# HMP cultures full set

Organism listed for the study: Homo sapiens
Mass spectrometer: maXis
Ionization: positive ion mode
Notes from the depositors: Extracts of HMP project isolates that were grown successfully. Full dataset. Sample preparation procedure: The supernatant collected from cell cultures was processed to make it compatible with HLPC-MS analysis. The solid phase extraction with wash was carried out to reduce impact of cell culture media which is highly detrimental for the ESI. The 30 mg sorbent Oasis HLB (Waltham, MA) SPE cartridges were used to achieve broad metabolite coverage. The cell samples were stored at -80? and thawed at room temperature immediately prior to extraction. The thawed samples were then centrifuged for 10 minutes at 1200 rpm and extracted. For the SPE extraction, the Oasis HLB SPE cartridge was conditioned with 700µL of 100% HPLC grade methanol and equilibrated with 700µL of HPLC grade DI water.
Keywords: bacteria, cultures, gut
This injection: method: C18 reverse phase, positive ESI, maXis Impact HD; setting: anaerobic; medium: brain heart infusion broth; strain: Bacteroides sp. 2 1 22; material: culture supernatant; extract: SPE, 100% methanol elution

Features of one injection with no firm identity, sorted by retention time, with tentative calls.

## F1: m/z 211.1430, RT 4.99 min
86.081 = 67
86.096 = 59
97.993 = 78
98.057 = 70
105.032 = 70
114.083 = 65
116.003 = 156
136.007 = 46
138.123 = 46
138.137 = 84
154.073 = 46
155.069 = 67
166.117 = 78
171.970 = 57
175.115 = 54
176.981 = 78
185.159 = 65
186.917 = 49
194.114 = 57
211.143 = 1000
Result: Ion formula C11H19N2O2+; adduct and structure open. A better scan would help confirm this.

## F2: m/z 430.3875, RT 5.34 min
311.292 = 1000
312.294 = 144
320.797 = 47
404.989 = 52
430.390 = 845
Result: Ion formula probably C25H52NO4+. Confidence 0.55.
Peaks:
  430.390 C25H52NO4+ precursor
  311.292 C20H39O2+

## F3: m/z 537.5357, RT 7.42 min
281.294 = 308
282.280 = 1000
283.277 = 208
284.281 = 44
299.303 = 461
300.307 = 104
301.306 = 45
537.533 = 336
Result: Tentatively N-[2-(hexadecanoylamino)ethyl]hexadecanamide, CCCCCCCCCCCCCCCC(=O)NCCNC(=O)CCCCCCCCCCCCCCC or a related isomer (C34H68N2O2, [M+H]+). Likely class: Fatty Acyls. Confidence 0.65.
Ranked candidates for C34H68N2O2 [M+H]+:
  N-[2-(hexadecanoylamino)ethyl]hexadecanamide, CCCCCCCCCCCCCCCC(=O)NCCNC(=O)CCCCCCCCCCCCCCC, p=65%
  something else, p=35%
Peaks:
  537.533 C34H69N2O2+ precursor
  299.303 C18H39N2O+
  282.280 C18H36NO+
  281.294 C18H37N2+

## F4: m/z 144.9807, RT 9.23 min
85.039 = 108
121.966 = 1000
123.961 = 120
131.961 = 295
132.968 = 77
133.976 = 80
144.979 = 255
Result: Ion formula probably C2H7ClO3P+. A better scan would help confirm this. Some main peaks are unassigned, so the spectrum may be mixed.

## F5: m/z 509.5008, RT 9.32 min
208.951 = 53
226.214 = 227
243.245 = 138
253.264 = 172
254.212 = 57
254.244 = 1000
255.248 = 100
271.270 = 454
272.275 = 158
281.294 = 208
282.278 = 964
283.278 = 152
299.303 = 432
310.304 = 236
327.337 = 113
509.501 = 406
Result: Ion formula probably C32H65N2O2+. A better scan would help confirm this.

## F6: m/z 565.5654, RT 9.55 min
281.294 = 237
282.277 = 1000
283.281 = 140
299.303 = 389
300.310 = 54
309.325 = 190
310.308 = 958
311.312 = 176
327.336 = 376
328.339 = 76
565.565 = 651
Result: Likely N-[2-(hexadecanoylamino)ethyl]octadecanamide, CCCCCCCCCCCCCCCCCC(=O)NCCNC(=O)CCCCCCCCCCCCCCC or a close isomer (C36H72N2O2, [M+H]+). Likely class: Fatty Acyls. Confidence 0.73.
Ranked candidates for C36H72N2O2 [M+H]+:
  N-[2-(hexadecanoylamino)ethyl]octadecanamide, CCCCCCCCCCCCCCCCCC(=O)NCCNC(=O)CCCCCCCCCCCCCCC, p=73%
  something else, p=27%
Peaks:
  565.565 C36H73N2O2+ precursor
  327.336 C20H43N2O+
  310.308 C20H40NO+
  309.325 C20H41N2+
  299.303 C18H39N2O+
  282.277 C18H36NO+
  281.294 C18H37N2+

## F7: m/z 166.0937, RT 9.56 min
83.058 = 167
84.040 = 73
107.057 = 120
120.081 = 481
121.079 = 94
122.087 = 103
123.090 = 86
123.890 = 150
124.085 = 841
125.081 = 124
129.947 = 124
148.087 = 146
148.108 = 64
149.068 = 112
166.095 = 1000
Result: Neutral losses: NH3 to 149.068.

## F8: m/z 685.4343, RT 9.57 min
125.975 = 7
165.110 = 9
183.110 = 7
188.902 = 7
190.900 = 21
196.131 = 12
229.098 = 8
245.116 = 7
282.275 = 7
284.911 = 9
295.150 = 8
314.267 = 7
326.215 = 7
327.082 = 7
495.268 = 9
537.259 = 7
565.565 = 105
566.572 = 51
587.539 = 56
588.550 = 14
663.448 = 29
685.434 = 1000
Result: Ion formula C42H63NaO4P+; adduct and structure open. This ion alone may not settle the call.

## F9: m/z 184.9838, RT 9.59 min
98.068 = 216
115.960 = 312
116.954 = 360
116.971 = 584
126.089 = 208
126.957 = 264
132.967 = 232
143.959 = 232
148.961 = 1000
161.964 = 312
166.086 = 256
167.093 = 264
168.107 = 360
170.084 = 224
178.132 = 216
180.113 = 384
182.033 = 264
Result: Likely inorganic or metal-containing ion. A better scan would help confirm this. Confidence 0.70.

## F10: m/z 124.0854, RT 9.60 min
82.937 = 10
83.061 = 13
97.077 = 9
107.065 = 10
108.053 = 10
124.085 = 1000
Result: Ion formula probably C4H11N3Na+. A better scan would help confirm this.

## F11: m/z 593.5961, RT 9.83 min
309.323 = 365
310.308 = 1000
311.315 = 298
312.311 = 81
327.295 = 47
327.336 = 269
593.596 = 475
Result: Likely CCCCCCCCCCCCCCCCCC(=O)NCCNC(=O)CCCCCCCCCCCCCCCCC or a close isomer (C38H76N2O2, [M+H]+). Likely class: Fatty Acyls. Confidence 0.73.
Ranked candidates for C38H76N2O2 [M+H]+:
  CCCCCCCCCCCCCCCCCC(=O)NCCNC(=O)CCCCCCCCCCCCCCCCC, p=73%
  something else, p=27%
Peaks:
  593.596 C38H77N2O2+ precursor
  327.336 C20H43N2O+
  310.308 C20H40NO+
  309.323 C20H41N2+

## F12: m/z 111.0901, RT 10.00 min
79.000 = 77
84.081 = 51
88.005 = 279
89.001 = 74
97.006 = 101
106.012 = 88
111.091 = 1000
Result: Ion formula probably C6H11N2+.

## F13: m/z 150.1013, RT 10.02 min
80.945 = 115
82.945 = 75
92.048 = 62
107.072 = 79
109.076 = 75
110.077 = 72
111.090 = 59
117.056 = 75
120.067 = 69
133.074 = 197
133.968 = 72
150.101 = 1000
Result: Ion formula probably C8H12N3+. A better scan would help confirm this.
